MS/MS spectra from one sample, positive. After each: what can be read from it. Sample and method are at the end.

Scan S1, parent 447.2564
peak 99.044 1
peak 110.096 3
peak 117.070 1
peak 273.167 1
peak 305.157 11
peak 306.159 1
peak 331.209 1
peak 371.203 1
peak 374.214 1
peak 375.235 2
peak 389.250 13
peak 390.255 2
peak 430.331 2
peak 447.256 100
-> Fragments with one fitting formula: 117.070 C9H9+, 110.096 C7H12N+, 99.044 C5H7O2+. Formula: undetermined. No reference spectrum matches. Eluted at 641 s.

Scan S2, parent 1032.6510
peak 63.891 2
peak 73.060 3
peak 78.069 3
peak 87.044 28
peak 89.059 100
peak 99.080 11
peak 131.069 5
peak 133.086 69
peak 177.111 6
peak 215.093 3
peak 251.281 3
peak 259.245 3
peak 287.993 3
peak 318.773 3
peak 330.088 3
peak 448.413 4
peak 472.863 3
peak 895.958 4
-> Fragments with one fitting formula: 133.086 C6H13O3+, 89.059 C4H9O2+, 87.044 C4H7O2+. Possible markers: 133.086 (polyethylene glycol unit), 89.059 (polyethylene glycol unit). Formula: undetermined. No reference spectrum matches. Eluted at 642 s.

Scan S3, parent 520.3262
peak 89.059 4
peak 93.070 2
peak 95.085 4
peak 109.064 5 [C7H9O+]
peak 110.096 100 [C7H12N+]
peak 111.099 5
peak 133.086 2
peak 154.123 3
peak 281.106 2
peak 412.319 2
peak 430.331 40 [C27H44NO3+ (loss of C2H2O4)]
peak 431.334 10
peak 448.341 62 [C27H46NO4+ (loss of C2O3)]
peak 449.344 15
-> Tentative composition C29H46NO7+. Eluted at 642 s.

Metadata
Sample origin: Ostreopsis
Acquired on: LTQ Orbitrap Elite
Sample: material: culture supernatant; extract: PPL solid phase extraction at pH 8
Title: Non-targted LC-MS/MS of Ostreopsis exometabolome from culture PPL extracts and PLTX standard
Tags: Ostreopsis, DOM, exometabolome
Accession: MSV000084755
